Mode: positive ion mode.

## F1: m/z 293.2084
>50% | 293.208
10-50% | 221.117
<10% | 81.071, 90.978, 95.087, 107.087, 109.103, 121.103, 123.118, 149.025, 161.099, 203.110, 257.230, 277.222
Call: Composition C16H30NaO3+; not identified further. This ion alone may not settle the call. RT = 378 s

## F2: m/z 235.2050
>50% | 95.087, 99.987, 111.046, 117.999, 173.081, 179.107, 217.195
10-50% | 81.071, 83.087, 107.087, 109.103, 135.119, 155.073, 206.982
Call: Composition C16H27O+; not identified further. A better scan would help confirm this. RT = 379 s

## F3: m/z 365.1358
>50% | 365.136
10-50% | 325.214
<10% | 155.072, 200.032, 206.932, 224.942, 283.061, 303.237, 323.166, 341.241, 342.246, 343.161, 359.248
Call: Composition C20H22NaO5+; not identified further. This ion alone may not settle the call. RT = 381 s

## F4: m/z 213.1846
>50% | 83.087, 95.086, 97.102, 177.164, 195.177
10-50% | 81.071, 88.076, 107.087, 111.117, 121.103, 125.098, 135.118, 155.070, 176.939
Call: Composition C13H25O2+; not identified further. A better scan would help confirm this. RT = 381 s

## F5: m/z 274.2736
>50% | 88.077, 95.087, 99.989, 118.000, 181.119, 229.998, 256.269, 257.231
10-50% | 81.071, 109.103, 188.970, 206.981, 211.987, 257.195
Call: Unknown. RT = 382 s

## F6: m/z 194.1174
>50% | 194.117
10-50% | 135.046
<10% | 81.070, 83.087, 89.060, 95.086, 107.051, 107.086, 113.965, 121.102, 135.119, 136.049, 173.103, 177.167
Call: Tentative composition C11H16NO2+. A better scan would help confirm this. RT = 382 s

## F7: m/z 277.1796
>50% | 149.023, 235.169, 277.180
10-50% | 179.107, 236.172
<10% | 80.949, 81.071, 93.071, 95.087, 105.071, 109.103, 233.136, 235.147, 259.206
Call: Likely formula C17H24O3 ([M+H]+, ion C17H25O3+). Estimated probability 0.84. RT = 384 s.
Annotated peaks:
277.180: precursor
235.169: C15H23O2+
179.107: C11H15O2+
149.023: C8H5O3+
81.071: C6H9+
Chance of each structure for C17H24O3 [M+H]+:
(2,6-ditert-butyl-4-formylphenyl) acetate, CC(=O)Oc1c(C(C)(C)C)cc(C=O)cc1C(C)(C)C 0.17
(2,4-ditert-butyl-6-formylphenyl) acetate, CC(=O)Oc1c(C=O)cc(C(C)(C)C)cc1C(C)(C)C 0.03
something else 0.80

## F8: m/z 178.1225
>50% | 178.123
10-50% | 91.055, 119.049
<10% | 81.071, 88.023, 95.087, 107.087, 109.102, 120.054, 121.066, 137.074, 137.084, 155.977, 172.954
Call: Composition C11H16NO+; not identified further. A better scan would help confirm this. Estimated probability 0.96. RT = 386 s.
Annotated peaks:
178.123: precursor
121.066: C8H9O+
119.049: C8H7O+
95.087: C7H11+
91.055: C7H7+

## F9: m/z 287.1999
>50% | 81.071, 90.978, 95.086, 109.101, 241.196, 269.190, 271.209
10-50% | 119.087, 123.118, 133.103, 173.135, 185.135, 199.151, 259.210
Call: Neutral losses: H2O to 269.190, CH2O2 to 241.196. By mass alone: 109.101 C8H13+, 95.086 C7H11+, 81.071 C6H9+. RT = 386 s

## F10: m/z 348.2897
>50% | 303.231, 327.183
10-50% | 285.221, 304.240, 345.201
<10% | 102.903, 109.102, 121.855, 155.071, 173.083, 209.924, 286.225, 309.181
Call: Tentative composition C22H38NO2+. Estimated probability 0.54. RT = 386 s.
Annotated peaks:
304.240: C20H32O2+•
303.231: C20H31O2+
285.221: C20H29O+

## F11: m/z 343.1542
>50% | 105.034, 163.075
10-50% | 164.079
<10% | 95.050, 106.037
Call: [M+H]+ of C20H22O5; best candidate, uncertain: Di(propylene glycol) dibenzoate, CC(COCC(C)OC(=O)c1ccccc1)OC(=O)c1ccccc1. Likely class: Benzene and substituted derivatives. Estimated probability 0.61. RT = 387 s.
Annotated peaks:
163.075: C10H11O2+
105.034: C7H5O+
Chance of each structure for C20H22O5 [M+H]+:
Di(propylene glycol) dibenzoate, CC(COCC(C)OC(=O)c1ccccc1)OC(=O)c1ccccc1 0.61
2-(2-benzoyloxypropoxy)propyl benzoate, CC(COC(=O)c1ccccc1)OCC(C)OC(=O)c1ccccc1 0.11
3-(3-benzoyloxypropoxy)propyl benzoate, O=C(OCCCOCCCOC(=O)c1ccccc1)c1ccccc1 0.10
2-(1-benzoyloxypropan-2-yloxy)propyl benzoate, CC(COC(=O)c1ccccc1)OC(C)COC(=O)c1ccccc1 0.09
something else 0.09

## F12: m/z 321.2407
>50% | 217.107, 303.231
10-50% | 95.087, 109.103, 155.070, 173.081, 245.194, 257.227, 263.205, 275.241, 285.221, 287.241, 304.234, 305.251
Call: Tentative composition C20H33O3+. A better scan would help confirm this. Estimated probability 0.83. RT = 387 s.
Annotated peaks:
303.231: C20H31O2+
285.221: C20H29O+
257.227: C19H29+
155.070: C8H11O3+
109.103: C8H13+
95.087: C7H11+

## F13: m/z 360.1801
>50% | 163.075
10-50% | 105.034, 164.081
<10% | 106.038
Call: [M+NH4]+ of C20H22O5; best candidate, uncertain: Di(propylene glycol) dibenzoate, CC(COCC(C)OC(=O)c1ccccc1)OC(=O)c1ccccc1. Estimated probability 0.63. RT = 388 s.
Annotated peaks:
163.075: C10H11O2+
105.034: C7H5O+
Chance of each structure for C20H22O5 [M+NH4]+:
Di(propylene glycol) dibenzoate, CC(COCC(C)OC(=O)c1ccccc1)OC(=O)c1ccccc1 0.63
2-(2-benzoyloxypropoxy)propyl benzoate, CC(COC(=O)c1ccccc1)OCC(C)OC(=O)c1ccccc1 0.14
2-(1-benzoyloxypropan-2-yloxy)propyl benzoate, CC(COC(=O)c1ccccc1)OC(C)COC(=O)c1ccccc1 0.06
3-(3-benzoyloxypropoxy)propyl benzoate, O=C(OCCCOCCCOC(=O)c1ccccc1)c1ccccc1 0.04
something else 0.13

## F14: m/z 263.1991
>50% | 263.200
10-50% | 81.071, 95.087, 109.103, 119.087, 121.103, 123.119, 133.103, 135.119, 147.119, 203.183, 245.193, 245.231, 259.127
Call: Tentative composition C17H27O2+. A better scan would help confirm this. Much of the strong signal is not assigned to this ion. RT = 389 s

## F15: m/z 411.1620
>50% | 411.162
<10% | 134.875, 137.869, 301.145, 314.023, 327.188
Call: Tentative composition C18H28NaO9+. This ion alone may not settle the call. RT = 389 s

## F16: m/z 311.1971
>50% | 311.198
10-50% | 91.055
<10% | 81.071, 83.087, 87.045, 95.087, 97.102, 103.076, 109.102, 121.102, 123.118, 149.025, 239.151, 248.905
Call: By mass alone: 123.118 C9H15+, 121.102 C9H13+, 109.102 C8H13+, 103.076 C5H11O2+, 97.102 C7H13+, 95.087 C7H11+, 91.055 C7H7+, 87.045 C4H7O2+, 83.087 C6H11+, 81.071 C6H9+. Often a marker: 91.055 (benzyl or tropylium); isomers are possible. Ranked ion formulas (unconfirmed): C16H27N2O4+ 0.34. RT = 389 s

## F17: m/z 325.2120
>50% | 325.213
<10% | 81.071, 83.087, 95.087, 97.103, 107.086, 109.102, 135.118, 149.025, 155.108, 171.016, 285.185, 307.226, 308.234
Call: Tentative composition C20H30NaO2+. This ion alone may not settle the call. RT = 390 s

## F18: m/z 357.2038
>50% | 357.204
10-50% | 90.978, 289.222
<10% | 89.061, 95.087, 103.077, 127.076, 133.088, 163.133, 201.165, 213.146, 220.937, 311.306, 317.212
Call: By mass alone: 163.133 C8H19O3+, 127.076 C7H11O2+, 103.077 C5H11O2+, 95.087 C7H11+, 89.061 C4H9O2+. Often a marker: 89.061 (polyethylene glycol unit); isomers are possible. RT = 391 s

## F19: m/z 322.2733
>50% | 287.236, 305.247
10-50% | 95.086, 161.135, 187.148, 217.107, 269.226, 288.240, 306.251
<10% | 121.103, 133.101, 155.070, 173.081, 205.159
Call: Likely formula C20H32O2 ([M+NH4]+, ion C20H36NO2+). Estimated probability 0.85. RT = 394 s.
Annotated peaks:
305.247: C20H33O2+
287.236: C20H31O+
269.226: C20H29+
205.159: C14H21O+
133.101: C10H13+
95.086: C7H11+

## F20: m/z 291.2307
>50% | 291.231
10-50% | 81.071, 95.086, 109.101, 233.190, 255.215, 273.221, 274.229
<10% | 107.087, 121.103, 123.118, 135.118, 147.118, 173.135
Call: Tentative composition C17H32NaO2+. RT = 394 s

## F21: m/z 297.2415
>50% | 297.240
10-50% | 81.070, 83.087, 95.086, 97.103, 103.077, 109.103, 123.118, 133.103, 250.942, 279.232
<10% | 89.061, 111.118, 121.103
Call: Neutral losses: H2O to 279.232. By mass alone: 111.118 C8H15+, 97.103 C7H13+, 95.086 C7H11+, 89.061 C4H9O2+, 81.070 C6H9+. Often a marker: 89.061 (polyethylene glycol unit); isomers are possible. RT = 396 s

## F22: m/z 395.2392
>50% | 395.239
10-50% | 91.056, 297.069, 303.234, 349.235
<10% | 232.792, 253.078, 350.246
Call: Neutral losses: CH2O2 to 349.235. By mass alone: 91.056 C7H7+. Often a marker: 91.056 (benzyl or tropylium); isomers are possible. RT = 396 s

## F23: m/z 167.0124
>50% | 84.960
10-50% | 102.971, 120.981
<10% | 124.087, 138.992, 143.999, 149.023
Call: Likely inorganic or metal-containing ion. Estimated probability 0.80. RT = 396 s

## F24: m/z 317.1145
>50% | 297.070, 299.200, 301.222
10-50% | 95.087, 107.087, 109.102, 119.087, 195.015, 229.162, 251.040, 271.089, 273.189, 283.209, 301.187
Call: By mass alone: 119.087 C9H11+, 109.102 C8H13+, 107.087 C8H11+, 95.087 C7H11+. RT = 397 s

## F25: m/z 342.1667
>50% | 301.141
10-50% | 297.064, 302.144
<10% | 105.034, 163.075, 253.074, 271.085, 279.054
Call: Ranked ion formulas (unconfirmed): C13H29NO7P+ 0.14. RT = 399 s

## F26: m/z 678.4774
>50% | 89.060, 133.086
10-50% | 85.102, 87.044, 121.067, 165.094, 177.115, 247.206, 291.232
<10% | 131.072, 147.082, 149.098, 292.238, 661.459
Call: [M+NH4]+ of C35H64O11; a weak lead is CCCCCCCCCc1ccc(OCCOCCOCCOCCOCCOCCOCCOCCOCCOCCO)cc1 or something close to it. Estimated probability 0.52. RT = 400 s.
Annotated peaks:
291.232: C19H31O2+
247.206: C17H27O+
177.115: C11H15NO+•
147.082: C10H11O+
133.086: C6H13O3+
131.072: C6H11O3+
89.060: C4H9O2+
87.044: C4H7O2+
85.102: C6H13+
Chance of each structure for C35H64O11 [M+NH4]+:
CCCCCCCCCc1ccc(OCCOCCOCCOCCOCCOCCOCCOCCOCCOCCO)cc1 0.18
CCCCCCC(C)(C)c1ccc(OCCOCCOCCOCCOCCOCCOCCOCCOCCOCCO)cc1 0.14
CC(C)CC(C)CC(C)c1ccc(OCCOCCOCCOCCOCCOCCOCCOCCOCCOCCO)cc1 0.06
something else 0.62

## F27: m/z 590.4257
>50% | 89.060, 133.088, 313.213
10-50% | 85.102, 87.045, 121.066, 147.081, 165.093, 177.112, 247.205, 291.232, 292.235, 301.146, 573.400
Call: [M+NH4]+ of C31H56O9; a weak lead is CCCCCCCCCc1ccc(OCCOCCOCCOCCOCCOCCOCCOCCO)cc1 or something close to it. Likely class: Phenol ethers. Estimated probability 0.52. RT = 401 s.
Annotated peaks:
573.400: C31H57O9+
301.146: C18H21O4+
291.232: C19H31O2+
247.205: C17H27O+
147.081: C10H11O+
87.045: C4H7O2+
85.102: C6H13+
Chance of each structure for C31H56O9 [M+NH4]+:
CCCCCCCCCc1ccc(OCCOCCOCCOCCOCCOCCOCCOCCO)cc1 0.30
CCCCCCC(C)(C)c1ccc(OCCOCCOCCOCCOCCOCCOCCOCCO)cc1 0.20
something else 0.50

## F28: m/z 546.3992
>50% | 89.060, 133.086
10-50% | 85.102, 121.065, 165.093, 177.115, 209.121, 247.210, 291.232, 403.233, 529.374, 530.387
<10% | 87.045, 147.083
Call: [M+NH4]+ of C29H52O8; a weak lead is CCCCCCCCCc1ccc(OCCOCCOCCOCCOCCOCCOCCO)cc1 or something close to it. Likely class: Benzene and substituted derivatives. Estimated probability 0.52. RT = 402 s.
Annotated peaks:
529.374: C29H53O8+
403.233: C20H35O8+
291.232: C19H31O2+
209.121: C15H15N+•
121.065: C8H9O+
87.045: C4H7O2+
85.102: C6H13+
Chance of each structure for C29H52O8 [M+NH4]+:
CCCCCCCCCc1ccc(OCCOCCOCCOCCOCCOCCOCCO)cc1 0.22
CCCCCCC(C)(C)c1ccc(OCCOCCOCCOCCOCCOCCOCCO)cc1 0.18
something else 0.60

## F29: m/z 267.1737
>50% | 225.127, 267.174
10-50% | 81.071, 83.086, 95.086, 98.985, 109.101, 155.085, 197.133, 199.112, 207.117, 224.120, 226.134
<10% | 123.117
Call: Neutral losses: C3H6 to 225.127, C5H8 to 199.112. Ranked ion formulas (unconfirmed): C19H23O+ 0.79. If C19H23O+: peaks explained: 225.127 C16H17O+, 207.117 C16H15+, 199.112 C14H15O+, 197.133 C15H17+, 155.085 C12H11+, 123.117 C9H15+, 109.101 C8H13+, 95.086 C7H11+, 83.086 C6H11+, 81.071 C6H9+. RT = 402 s

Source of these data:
Acquired on: Q Exactive
Preparation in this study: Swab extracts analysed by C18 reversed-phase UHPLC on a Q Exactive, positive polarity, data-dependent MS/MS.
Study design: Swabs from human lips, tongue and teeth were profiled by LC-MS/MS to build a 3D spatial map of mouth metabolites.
Method: C18 RP-UHPLC, Q Exactive, positive mode
Run type: standard
Project: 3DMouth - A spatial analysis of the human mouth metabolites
Tags: Human, Swab, Mouth, Teeth
